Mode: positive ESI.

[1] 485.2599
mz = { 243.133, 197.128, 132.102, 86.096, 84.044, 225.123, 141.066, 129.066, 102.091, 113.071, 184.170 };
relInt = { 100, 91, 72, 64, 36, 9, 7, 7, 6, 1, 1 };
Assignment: Tentative composition C22H37N4O8+. Confidence 0.90. Retention time: 1.9 min.
Peak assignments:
  84.044: C4H6NO+
  86.096: C5H12N+
  102.091: C5H12NO+
  129.066: C5H9N2O2+
  132.102: C6H14NO2+
  141.066: C6H9N2O2+
  197.128: C10H17N2O2+
  225.123: C11H17N2O3+
  243.133: C11H19N2O4+

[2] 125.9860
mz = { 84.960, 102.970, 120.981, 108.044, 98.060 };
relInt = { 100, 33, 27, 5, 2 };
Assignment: Probably not a sample metabolite as such: calcium adduct ion, CaC3H4NO2+. Confidence 0.65. Retention time: 1.9 min.

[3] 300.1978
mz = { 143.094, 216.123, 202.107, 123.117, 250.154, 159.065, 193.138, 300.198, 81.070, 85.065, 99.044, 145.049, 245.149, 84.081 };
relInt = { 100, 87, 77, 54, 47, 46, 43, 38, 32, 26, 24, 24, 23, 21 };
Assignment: Fragments with one fitting formula: 123.117 C9H15+, 99.044 C5H7O2+, 85.065 C5H9O+, 84.081 C5H10N+, 81.070 C6H9+. Commonly read as 84.081 (lysine or pipecolate immonium), though other structures fit. No formula scored well. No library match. Retention time: 2.0 min.

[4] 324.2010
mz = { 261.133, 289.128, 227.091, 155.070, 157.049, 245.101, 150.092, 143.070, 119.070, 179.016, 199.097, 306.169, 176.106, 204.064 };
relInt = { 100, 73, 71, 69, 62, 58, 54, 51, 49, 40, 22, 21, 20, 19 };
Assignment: Fragments with one fitting formula: 150.092 C9H12NO+, 119.070 C5H11O3+. No formula scored well. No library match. Retention time: 2.0 min.

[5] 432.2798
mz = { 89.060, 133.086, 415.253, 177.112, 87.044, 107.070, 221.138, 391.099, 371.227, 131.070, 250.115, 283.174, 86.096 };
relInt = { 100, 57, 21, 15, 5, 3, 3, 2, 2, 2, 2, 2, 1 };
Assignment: [M+NH4]+ of C18H38O10, probably Nonaethylene glycol, OCCOCCOCCOCCOCCOCCOCCOCCOCCO. Class: Organooxygen compounds. Confidence 0.88. Retention time: 2.0 min.
Peak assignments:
  87.044: C4H7O2+
  89.060: C4H9O2+ (piece *CCOCCO)
  133.086: C6H13O3+ (piece *CCOCCOCCO)
  177.112: C8H17O4+ (piece *CCOCCOCCOCCO)
  415.253: C18H39O10+ (NH3 lost)
Candidates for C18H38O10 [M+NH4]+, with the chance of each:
  Nonaethylene glycol, OCCOCCOCCOCCOCCOCCOCCOCCOCCO, p=0.88
  something else, p=0.12

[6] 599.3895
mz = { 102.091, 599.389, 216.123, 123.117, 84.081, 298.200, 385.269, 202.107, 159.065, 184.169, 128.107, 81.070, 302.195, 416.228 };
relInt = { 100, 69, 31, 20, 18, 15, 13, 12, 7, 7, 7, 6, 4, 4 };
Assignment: Tentative formulas, best first: C31H55N2O9+ (score 0.58, explains 100%). Assuming C31H55N2O9+: assigned ions: 385.269 C20H37N2O5+, 302.195 C15H28NO5+, 298.200 C16H28NO4+, 216.123 C10H18NO4+, 202.107 C9H16NO4+, 184.169 C11H22NO+, 159.065 C7H11O4+, 128.107 C7H14NO+, 123.117 C9H15+, 102.091 C5H12NO+, 84.081 C5H10N+, 81.070 C6H9+. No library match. Retention time: 2.0 min.

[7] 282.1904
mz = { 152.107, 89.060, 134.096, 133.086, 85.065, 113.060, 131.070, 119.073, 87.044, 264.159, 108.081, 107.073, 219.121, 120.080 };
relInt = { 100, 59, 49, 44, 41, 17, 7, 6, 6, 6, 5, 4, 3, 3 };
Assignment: Tentative composition C12H28NO6+. A better scan would help confirm this. Confidence 0.87. Retention time: 2.2 min.
Peak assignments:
  85.065: C5H9O+ (C7H19NO5 lost)
  87.044: C4H7O2+ (C8H21NO4 lost)
  89.060: C4H9O2+ (C8H19NO4 lost)
  113.060: C6H9O2+ (C6H19NO4 lost)
  131.070: C6H11O3+ (C6H17NO3 lost)
  133.086: C6H13O3+ (C6H15NO3 lost)
  152.107: C9H14NO+ (C3H14O5 lost)

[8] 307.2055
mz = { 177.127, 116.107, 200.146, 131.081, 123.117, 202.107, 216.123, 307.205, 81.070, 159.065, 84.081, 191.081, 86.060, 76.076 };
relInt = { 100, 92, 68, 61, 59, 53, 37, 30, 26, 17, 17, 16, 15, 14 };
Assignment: Fragments with one fitting formula: 131.081 C5H11N2O2+, 123.117 C9H15+, 116.107 C6H14NO+, 86.060 C4H8NO+, 84.081 C5H10N+, 81.070 C6H9+, 76.076 C3H10NO+. Commonly read as 84.081 (lysine or pipecolate immonium), though other structures fit. No formula scored well. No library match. Retention time: 2.2 min.

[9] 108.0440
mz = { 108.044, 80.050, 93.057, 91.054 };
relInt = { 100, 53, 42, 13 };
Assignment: The ion is C6H6NO+. A better scan would help confirm this. Retention time: 2.3 min.

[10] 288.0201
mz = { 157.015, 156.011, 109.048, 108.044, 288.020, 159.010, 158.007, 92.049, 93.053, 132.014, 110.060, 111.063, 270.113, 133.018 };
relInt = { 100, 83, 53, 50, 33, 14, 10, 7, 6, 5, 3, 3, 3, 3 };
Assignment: [M+H]+ of C10H10ClN3O3S; best candidate, uncertain: Cc1onc(NS(=O)(=O)c2ccc(N)cc2)c1Cl. Confidence 0.65. Retention time: 2.3 min.
Peak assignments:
  92.049: C6H6N+ (C4H5ClN2O3S lost)
  108.044: C6H6NO+ (C4H5ClN2O2S lost)
  156.011: C6H6NO2S+ (C4H5ClN2O lost)
  159.010: C6H7O3S+ (C4H4ClN3 lost)
  288.020: precursor
Candidates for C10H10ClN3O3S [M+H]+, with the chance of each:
  Cc1onc(NS(=O)(=O)c2ccc(N)cc2)c1Cl, p=0.65
  something else, p=0.35

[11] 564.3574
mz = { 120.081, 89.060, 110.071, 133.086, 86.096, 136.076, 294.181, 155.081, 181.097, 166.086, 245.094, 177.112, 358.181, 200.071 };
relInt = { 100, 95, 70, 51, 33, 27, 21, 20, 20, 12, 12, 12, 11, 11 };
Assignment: The ion is C24H54NO13+. Class: Organooxygen compounds. A better scan would help confirm this. Confidence 0.97. Retention time: 2.3 min.
Peak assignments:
  89.060: C4H9O2+
  133.086: C6H13O3+
  166.086: C9H12NO2+
  177.112: C8H17O4+
  200.071: C12H10NO2+

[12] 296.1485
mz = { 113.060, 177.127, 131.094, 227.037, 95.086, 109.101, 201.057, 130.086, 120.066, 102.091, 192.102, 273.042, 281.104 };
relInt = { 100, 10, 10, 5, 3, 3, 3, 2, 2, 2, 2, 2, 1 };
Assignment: Tentative composition C15H22NO5+. Confidence 0.70. Retention time: 2.3 min.
Peak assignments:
  113.060: C6H9O2+ (C9H13NO3 lost)
  177.127: C12H17O+ (C3H5NO4 lost)

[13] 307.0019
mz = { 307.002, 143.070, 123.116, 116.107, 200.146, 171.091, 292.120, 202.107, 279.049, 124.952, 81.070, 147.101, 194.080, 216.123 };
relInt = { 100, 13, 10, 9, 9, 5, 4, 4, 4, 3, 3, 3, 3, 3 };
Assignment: The ion is C10H9ClN4NaO2S+. Another ion of the same compound would help confirm this. Retention time: 2.3 min.

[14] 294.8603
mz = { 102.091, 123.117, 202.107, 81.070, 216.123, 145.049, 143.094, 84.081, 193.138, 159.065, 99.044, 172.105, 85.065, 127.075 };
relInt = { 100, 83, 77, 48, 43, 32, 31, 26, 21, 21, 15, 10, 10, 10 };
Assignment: Fragments with one fitting formula: 85.065 C5H9O+, 84.081 C5H10N+, 81.070 C6H9+. Commonly read as 84.081 (lysine or pipecolate immonium), though other structures fit. No formula scored well. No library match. Retention time: 2.4 min.

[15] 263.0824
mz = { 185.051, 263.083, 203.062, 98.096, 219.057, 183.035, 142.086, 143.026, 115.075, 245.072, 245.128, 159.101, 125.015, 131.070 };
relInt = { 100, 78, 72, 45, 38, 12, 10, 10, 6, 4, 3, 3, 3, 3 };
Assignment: Mass differences fit C2H4O2 to 203.062. Fragments with one fitting formula: 142.086 C7H12NO2+, 98.096 C6H12N+. No formula scored well. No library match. Retention time: 2.4 min.

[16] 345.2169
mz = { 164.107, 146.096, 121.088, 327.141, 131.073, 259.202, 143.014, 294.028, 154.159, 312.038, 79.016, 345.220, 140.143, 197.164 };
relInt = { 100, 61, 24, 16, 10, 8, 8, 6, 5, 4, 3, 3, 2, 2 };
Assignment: Tentative composition C20H29N2O3+. Confidence 0.61. Retention time: 2.4 min.
Peak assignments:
  121.088: C8H11N+•
  146.096: C10H12N+ (C10H17NO3 lost)
  154.159: C10H20N+ (C10H9NO3 lost)
  164.107: C10H14NO+ (C10H15NO2 lost)
  345.220: precursor

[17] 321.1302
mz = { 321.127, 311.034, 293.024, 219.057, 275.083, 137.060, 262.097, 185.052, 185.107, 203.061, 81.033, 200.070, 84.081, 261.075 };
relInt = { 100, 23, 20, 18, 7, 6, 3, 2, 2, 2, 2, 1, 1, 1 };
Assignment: Fragments with one fitting formula: 84.081 C5H10N+, 81.033 C5H5O+. No formula scored well. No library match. Retention time: 2.4 min.

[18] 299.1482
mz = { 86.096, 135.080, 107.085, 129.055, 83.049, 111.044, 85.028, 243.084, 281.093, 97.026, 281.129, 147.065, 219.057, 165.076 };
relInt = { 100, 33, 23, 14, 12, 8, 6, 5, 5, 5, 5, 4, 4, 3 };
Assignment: Fragments with one fitting formula: 135.080 C9H11O+, 129.055 C6H9O3+, 111.044 C6H7O2+, 107.085 C8H11+, 86.096 C5H12N+, 85.028 C4H5O2+, 83.049 C5H7O+. Commonly read as 86.096 (leucine or isoleucine immonium), though other structures fit. No formula scored well. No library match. Retention time: 2.4 min.

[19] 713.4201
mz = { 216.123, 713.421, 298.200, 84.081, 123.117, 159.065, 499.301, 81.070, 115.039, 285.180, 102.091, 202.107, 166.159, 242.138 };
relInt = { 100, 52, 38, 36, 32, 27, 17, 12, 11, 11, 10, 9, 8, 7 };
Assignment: Tentative composition C36H61N2O12+. Confidence 0.67. Retention time: 2.5 min.
Peak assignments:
  81.070: C6H9+
  84.081: C5H10N+
  102.091: C5H12NO+
  115.039: C5H7O3+
  123.117: C9H15+
  159.065: C7H11O4+
  166.159: C11H20N+
  202.107: C9H16NO4+
  216.123: C10H18NO4+
  242.138: C12H20NO4+
  285.180: C14H25N2O4+
  298.200: C16H28NO4+
  499.301: C25H43N2O8+
  713.421: precursor

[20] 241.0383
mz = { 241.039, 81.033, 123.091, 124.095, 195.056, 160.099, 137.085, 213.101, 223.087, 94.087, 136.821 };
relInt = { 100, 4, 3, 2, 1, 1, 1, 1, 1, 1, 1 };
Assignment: Tentative composition C12H11NaO2P+. Retention time: 2.5 min.

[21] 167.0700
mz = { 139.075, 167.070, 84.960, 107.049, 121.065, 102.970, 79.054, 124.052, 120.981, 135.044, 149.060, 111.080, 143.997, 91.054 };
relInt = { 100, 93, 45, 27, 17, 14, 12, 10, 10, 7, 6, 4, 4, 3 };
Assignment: Ion C9H11O3+, likely [M+H]+ of C9H10O3; structure open. Confidence 0.84. Retention time: 2.5 min.
Peak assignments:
  79.054: C6H7+ (C3H4O3 lost)
  107.049: C7H7O+ (C2H4O2 lost)
  111.080: C7H11O+ (C2O2 lost)
  121.065: C8H9O+ (CH2O2 lost)
  124.052: C7H8O2+•
  135.044: C8H7O2+ (CH4O lost)
  139.075: C8H11O2+ (CO lost)
  149.060: C9H9O2+ (H2O lost)
  167.070: precursor

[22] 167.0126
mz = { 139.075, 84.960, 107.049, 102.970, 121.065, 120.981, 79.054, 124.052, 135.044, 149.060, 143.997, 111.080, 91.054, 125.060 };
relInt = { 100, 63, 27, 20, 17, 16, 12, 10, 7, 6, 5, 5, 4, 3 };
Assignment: Probably not a sample metabolite as such: calcium adduct ion, CaC5H7N2O2+. A better scan would help confirm this. Confidence 0.70. Retention time: 2.5 min.

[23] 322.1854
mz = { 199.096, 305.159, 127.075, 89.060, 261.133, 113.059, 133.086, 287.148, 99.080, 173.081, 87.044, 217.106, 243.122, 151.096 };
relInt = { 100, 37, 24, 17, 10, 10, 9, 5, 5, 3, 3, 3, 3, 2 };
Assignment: Ion C14H28NO7+, likely [M+NH4]+ of C14H24O7; structure open. Much of the strong signal is not assigned to this ion. Retention time: 2.5 min.

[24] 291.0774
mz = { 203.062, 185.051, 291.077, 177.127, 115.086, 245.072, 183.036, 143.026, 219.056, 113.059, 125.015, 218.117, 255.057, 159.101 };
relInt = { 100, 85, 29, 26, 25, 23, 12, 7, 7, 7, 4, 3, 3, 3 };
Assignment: Probably not a sample metabolite as such: calcium adduct ion, CaC13H17NO4+. Confidence 0.58. Retention time: 2.5 min.

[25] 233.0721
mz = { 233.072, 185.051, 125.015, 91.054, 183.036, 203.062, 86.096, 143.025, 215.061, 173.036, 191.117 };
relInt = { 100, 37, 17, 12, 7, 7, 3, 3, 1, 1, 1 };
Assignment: Ion C13H14O2P+, likely [M+H]+ of C13H13O2P; structure open. Class: Benzene and substituted derivatives. Confidence 0.76. Retention time: 2.6 min.
Peak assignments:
  143.025: C6H8O2P+ (C7H6 lost)
  233.072: precursor
Candidates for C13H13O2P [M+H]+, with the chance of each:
  (Diphenylphosphoryl)methanol, O=P(CO)(c1ccccc1)c1ccccc1, p=0.46
  something else, p=0.54

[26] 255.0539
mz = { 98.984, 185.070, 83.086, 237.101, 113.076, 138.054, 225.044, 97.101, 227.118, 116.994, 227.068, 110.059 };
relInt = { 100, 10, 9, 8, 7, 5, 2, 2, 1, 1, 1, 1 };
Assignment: Tentative composition C13H13NaO2P+. Another ion of the same compound would help confirm this. Retention time: 2.6 min.

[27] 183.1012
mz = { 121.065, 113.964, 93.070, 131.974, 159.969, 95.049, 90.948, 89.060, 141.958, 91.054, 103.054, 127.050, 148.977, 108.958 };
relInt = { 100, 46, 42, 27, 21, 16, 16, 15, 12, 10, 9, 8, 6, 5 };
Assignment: [M+H]+ of C10H14O3; best candidate, uncertain: 2-(2-phenoxyethoxy)ethanol, OCCOCCOc1ccccc1. Confidence 0.66. Retention time: 2.6 min.
Peak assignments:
  89.060: C4H9O2+ (C6H6O lost)
  91.054: C7H7+ (C3H8O3 lost)
  93.070: C7H9+ (C3H6O3 lost)
  95.049: C6H7O+ (C4H8O2 lost)
  103.054: C8H7+ (C2H8O3 lost)
  121.065: C8H9O+ (C2H6O2 lost)
Candidates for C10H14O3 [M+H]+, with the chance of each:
  2-(2-phenoxyethoxy)ethanol, OCCOCCOc1ccccc1, p=0.66
  something else, p=0.34

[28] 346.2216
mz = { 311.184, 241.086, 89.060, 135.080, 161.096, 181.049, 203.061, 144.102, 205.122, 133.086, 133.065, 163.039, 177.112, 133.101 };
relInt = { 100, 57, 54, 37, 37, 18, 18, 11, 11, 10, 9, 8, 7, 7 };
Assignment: Ion C17H32NO6+, likely [M+NH4]+ of C17H28O6; structure open. Confidence 0.86. Retention time: 2.7 min.
Peak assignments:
  89.060: C4H9O2+
  133.065: C9H9O+
  133.086: C6H13O3+
  133.101: C10H13+
  135.080: C9H11O+
  161.096: C11H13O+ (C6H19NO5 lost)
  163.039: C9H7O3+ (C8H25NO3 lost)
  177.112: C8H17O4+ (C9H15NO2 lost)
  181.049: C9H9O4+ (C8H23NO2 lost)
  311.184: C17H27O5+ (H2O + NH3 lost)

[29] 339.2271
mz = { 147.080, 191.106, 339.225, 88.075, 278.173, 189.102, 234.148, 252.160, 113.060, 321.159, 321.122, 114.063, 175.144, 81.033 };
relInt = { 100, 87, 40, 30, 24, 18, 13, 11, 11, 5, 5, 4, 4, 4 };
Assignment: Tentative composition C18H31N2O4+. Confidence 0.80. Retention time: 2.7 min.
Peak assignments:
  88.075: C4H10NO+
  113.060: C6H9O2+
  147.080: C10H11O+ (C8H20N2O3 lost)
  191.106: C12H15O2+ (C6H16N2O2 lost)
  234.148: C14H20NO2+ (C4H11NO2 lost)
  252.160: C14H22NO3+ (C4H9NO lost)
  339.225: precursor

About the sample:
Source: Homo sapiens
Mass spectrometer: Q Exactive
Preparation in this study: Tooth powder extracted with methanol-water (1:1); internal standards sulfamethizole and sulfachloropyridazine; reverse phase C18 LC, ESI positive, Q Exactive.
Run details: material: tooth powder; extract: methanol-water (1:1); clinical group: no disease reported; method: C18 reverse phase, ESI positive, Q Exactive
Project: phase2 1000 teeth
